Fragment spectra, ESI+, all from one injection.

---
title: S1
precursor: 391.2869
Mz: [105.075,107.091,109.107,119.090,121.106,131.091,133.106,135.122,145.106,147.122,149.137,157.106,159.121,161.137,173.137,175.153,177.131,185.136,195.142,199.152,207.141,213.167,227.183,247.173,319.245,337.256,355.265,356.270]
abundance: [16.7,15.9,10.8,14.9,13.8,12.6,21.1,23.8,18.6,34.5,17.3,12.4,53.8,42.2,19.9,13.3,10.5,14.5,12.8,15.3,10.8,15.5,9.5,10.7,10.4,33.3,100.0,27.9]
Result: Mass differences fit 2 H2O to 355.265, 3 H2O to 337.256. The ion is C24H39O4+. This scan alone may not settle the call. Some main peaks are unassigned, so the spectrum may be mixed. tR 304 s.

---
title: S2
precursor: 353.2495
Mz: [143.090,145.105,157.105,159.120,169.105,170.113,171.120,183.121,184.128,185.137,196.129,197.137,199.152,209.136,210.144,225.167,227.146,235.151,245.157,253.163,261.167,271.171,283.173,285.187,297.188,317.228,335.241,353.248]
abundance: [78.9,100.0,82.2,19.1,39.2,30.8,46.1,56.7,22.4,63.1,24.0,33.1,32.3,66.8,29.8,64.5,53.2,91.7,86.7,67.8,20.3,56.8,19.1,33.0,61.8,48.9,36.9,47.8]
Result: Mass differences fit H2O to 335.241, 2 H2O to 317.228, C4H8 to 297.188, C5H8 to 285.187. Best ion formula, uncertain: C24H33O2+. This scan alone may not settle the call. Some main peaks are unassigned, so the spectrum may be mixed. tR 306 s.

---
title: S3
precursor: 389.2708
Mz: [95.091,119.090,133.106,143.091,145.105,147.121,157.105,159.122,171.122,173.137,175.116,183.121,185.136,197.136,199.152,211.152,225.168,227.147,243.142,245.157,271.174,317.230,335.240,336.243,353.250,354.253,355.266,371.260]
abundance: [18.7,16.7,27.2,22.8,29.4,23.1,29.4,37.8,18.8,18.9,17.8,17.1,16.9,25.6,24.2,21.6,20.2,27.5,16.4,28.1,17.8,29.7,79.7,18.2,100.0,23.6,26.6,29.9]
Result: Mass differences fit H2O to 371.260, 2 H2O to 353.250, 3 H2O to 335.240. The ion is C24H37O4+. This scan alone may not settle the call. Some main peaks are unassigned, so the spectrum may be mixed. tR 308 s.

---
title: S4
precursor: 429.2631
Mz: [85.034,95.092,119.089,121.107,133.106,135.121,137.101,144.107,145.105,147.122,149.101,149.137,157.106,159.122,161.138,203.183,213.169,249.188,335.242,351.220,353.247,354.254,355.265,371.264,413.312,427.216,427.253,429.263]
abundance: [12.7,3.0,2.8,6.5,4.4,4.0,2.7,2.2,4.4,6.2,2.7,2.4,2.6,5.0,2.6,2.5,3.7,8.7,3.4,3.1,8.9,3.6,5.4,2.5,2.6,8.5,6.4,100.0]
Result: Mass differences fit C2H2O3 to 355.265. Best ion formula, uncertain: C24H38NaO5+. tR 308 s.

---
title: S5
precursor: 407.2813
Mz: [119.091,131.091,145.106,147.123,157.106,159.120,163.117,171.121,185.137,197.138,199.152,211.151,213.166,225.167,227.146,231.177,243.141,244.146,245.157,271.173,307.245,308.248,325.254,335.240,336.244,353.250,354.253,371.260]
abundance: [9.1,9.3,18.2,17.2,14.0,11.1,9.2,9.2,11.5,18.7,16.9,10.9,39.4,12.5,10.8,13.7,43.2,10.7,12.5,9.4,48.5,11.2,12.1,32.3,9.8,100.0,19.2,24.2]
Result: Mass differences fit 2 H2O to 371.260, 3 H2O to 353.250. Likely 3-alpha-7-beta-12-keto, CC(CCC(=O)O)C1CCC2C3C(O)CC4CC(O)CCC4(C)C3CC(=O)C12C (C24H38O5, [M+H]+). Class: Steroids and steroid derivatives. Confidence 0.73. tR 309 s.
Ranked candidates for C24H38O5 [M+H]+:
0.73 3-alpha-7-beta-12-keto, CC(CCC(=O)O)C1CCC2C3C(O)CC4CC(O)CCC4(C)C3CC(=O)C12C
0.27 none of these

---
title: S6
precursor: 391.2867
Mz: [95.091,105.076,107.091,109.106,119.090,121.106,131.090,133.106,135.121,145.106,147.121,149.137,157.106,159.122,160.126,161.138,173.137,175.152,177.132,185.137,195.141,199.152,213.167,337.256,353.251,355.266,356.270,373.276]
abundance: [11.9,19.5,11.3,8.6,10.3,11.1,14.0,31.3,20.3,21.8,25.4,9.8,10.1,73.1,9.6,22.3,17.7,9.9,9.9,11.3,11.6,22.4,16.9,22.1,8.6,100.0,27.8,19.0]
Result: Mass differences fit H2O to 373.276, 2 H2O to 355.266, 3 H2O to 337.256. The ion is C24H39O4+. This scan alone may not settle the call. Some main peaks are unassigned, so the spectrum may be mixed. tR 311 s.

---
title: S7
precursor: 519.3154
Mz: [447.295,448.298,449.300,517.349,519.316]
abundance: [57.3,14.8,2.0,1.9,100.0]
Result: C24H48NaO10+; most likely C24H48O10 as [M+Na]+. No structure assigned. Class: Carboxylic acids and derivatives. Confidence 0.85. tR 312 s.
Ranked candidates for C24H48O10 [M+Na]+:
0.22 CC(O)COC(C)COC(C)COC(C)COC(C)COC(C)COC(C)COCCC(=O)O
0.04 CC(O)COC(C)COC(C)COC(C)COC(C)COC(C)COC(C)COC(C)C(=O)O (in silico)
0.03 CCCCCCCOCCOCCOCCOCCOCCOCCOCCOCCC(=O)O
0.03 CC(CO)OCC(C)OCC(C)OCC(C)OCC(C)OCC(C)OCC(C)OCCC(=O)O (in silico)
0.68 none of these

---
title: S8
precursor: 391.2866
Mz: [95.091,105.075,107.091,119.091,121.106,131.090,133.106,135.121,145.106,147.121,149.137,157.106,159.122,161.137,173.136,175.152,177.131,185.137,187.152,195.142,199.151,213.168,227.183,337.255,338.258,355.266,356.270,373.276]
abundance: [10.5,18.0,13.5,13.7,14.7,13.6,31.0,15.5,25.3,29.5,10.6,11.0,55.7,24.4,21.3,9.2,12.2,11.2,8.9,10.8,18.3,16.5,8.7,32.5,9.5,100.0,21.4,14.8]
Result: Mass differences fit H2O to 373.276, 2 H2O to 355.266, 3 H2O to 337.255. The ion is C24H39O4+. This scan alone may not settle the call. Some main peaks are unassigned, so the spectrum may be mixed. tR 313 s.

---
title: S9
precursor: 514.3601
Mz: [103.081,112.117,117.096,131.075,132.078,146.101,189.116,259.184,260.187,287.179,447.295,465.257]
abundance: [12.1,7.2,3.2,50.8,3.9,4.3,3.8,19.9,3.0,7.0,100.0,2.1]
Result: Best ion formula, uncertain: C24H52NO10+. This scan alone may not settle the call. Confidence 0.75. tR 314 s.

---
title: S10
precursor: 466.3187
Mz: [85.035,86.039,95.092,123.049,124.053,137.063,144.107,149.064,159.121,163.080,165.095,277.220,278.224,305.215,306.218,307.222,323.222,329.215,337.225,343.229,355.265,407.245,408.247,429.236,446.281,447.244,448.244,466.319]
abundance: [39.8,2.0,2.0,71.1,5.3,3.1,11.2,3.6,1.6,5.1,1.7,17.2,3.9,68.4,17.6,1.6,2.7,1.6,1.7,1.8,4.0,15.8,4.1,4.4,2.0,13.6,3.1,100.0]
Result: Mass differences fit C3H9N to 407.245. The ion is C26H44NO6+. tR 316 s.

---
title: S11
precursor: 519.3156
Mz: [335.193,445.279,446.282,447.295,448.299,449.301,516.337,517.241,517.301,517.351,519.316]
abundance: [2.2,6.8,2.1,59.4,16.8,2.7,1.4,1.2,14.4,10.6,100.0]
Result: C24H48NaO10+; most likely C24H48O10 as [M+Na]+. No structure assigned. This scan alone may not settle the call. Confidence 0.75. tR 318 s.
Ranked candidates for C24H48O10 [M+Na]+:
0.16 CC(O)COC(C)COC(C)COC(C)COC(C)COC(C)COC(C)COCCC(=O)O
0.03 CC(O)COC(C)COC(C)COC(C)COC(C)COC(C)COC(C)COC(C)C(=O)O (in silico)
0.81 none of these

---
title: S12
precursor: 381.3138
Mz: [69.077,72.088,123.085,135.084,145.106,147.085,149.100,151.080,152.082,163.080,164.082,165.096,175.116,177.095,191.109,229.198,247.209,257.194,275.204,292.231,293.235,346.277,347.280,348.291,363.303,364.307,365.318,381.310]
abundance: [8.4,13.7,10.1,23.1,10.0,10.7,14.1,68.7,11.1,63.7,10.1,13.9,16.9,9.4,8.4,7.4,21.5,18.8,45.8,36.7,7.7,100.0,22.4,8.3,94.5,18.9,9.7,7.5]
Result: Mass differences fit H2O to 363.303, H2O + NH3 to 346.277. Best ion formula, uncertain: C22H41N2O3+. This scan alone may not settle the call. tR 319 s.

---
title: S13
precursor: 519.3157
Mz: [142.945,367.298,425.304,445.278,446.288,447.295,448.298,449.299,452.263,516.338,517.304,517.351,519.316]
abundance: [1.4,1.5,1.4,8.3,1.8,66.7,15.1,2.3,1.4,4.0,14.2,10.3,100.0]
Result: C24H48NaO10+; most likely C24H48O10 as [M+Na]+. No structure assigned. This scan alone may not settle the call. Confidence 0.74. tR 321 s.
Ranked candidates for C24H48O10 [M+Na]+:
0.16 CC(O)COC(C)COC(C)COC(C)COC(C)COC(C)COC(C)COCCC(=O)O
0.03 CC(O)COC(C)COC(C)COC(C)COC(C)COC(C)COC(C)COC(C)C(=O)O (in silico)
0.81 none of these

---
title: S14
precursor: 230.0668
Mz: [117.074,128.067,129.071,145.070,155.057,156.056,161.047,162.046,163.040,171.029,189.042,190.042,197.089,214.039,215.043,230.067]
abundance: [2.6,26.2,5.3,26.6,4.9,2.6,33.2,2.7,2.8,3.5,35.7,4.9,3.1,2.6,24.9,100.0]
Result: Best ion formula, uncertain: C13H12NOS+. This scan alone may not settle the call. tR 321 s.

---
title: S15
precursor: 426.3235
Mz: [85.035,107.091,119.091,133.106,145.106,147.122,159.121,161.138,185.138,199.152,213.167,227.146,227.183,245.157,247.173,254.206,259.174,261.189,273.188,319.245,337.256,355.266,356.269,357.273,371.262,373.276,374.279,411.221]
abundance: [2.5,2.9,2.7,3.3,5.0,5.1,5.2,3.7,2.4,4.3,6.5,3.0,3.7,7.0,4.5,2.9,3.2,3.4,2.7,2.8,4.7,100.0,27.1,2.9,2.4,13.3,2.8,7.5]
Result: [M+NH4]+ of C24H40O5; probably cholic acid, CC(CCC(=O)O)C1CCC2C3C(O)CC4CC(O)CCC4(C)C3CC(O)C12C or a near isomer. Class: Steroids and steroid derivatives. This scan alone may not settle the call. Confidence 0.72. tR 324 s.
Ranked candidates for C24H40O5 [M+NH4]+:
0.10 cholic acid, CC(CCC(=O)O)C1CCC2C3C(O)CC4CC(O)CCC4(C)C3CC(O)C12C
0.05 1,3,12-Trihydroxycholan-24-oic acid, CC(CCC(=O)O)C1CCC2C3CCC4CC(O)CC(O)C4(C)C3CC(O)C12C
0.03 CC(CCC(=O)O)C1CC(O)C2C3CCC4CC(O)CCC4(C)C3C(O)CC12C
0.82 none of these

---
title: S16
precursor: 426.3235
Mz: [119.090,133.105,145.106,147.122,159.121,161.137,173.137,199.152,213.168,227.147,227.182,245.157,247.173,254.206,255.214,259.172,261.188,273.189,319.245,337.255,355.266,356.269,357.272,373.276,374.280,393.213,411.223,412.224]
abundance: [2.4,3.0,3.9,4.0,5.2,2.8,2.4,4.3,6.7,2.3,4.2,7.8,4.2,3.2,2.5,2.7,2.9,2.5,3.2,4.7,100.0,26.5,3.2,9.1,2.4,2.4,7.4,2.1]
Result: [M+NH4]+ of C24H40O5; probably cholic acid, CC(CCC(=O)O)C1CCC2C3C(O)CC4CC(O)CCC4(C)C3CC(O)C12C or a near isomer. Class: Steroids and steroid derivatives. This scan alone may not settle the call. Confidence 0.72. tR 327 s.
Ranked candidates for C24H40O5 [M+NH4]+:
0.10 cholic acid, CC(CCC(=O)O)C1CCC2C3C(O)CC4CC(O)CCC4(C)C3CC(O)C12C
0.05 1,3,12-Trihydroxycholan-24-oic acid, CC(CCC(=O)O)C1CCC2C3CCC4CC(O)CC(O)C4(C)C3CC(O)C12C
0.03 CC(CCC(=O)O)C1CC(O)C2C3CCC4CC(O)CCC4(C)C3C(O)CC12C
0.82 none of these

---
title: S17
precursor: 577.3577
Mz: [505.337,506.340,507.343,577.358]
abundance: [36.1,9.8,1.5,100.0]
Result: C27H54NaO11+; most likely C27H54O11 as [M+Na]+. No structure assigned. Class: Organooxygen compounds. Another ion of the same compound would help confirm this. Confidence 0.86. tR 331 s.

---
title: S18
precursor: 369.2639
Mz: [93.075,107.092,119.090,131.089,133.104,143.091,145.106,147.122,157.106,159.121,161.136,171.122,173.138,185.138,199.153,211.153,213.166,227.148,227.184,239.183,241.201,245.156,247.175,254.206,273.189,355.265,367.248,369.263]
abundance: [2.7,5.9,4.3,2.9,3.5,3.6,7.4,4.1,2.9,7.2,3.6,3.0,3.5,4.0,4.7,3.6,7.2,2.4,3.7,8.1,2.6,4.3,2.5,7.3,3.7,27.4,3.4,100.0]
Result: Best ion formula, uncertain: C21H37O5+. Another ion of the same compound would help confirm this. tR 332 s.

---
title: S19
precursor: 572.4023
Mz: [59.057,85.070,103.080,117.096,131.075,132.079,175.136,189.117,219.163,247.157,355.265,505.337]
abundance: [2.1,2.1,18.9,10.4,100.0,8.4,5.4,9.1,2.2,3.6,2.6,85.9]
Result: The ion is C27H58NO11+. This scan alone may not settle the call. Some main peaks are unassigned, so the spectrum may be mixed. tR 332 s.

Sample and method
Organism or sample type: Mus musculus
Mass spectrometer: impact
Study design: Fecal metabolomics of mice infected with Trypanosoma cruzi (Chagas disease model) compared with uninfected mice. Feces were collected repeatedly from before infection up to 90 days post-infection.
Infection phase: post
Latitude and longitude as deposited: 32.84 N, 117.26 W
Treatment: Trypanosoma cruzi infection (CL+Luc)
Health: Chagas disease (infected)
Extract: 50% methanol
Material: feces
Method: LC-MS C18 positive ESI, maXis Impact
Time: day 17 post-infection
MassIVE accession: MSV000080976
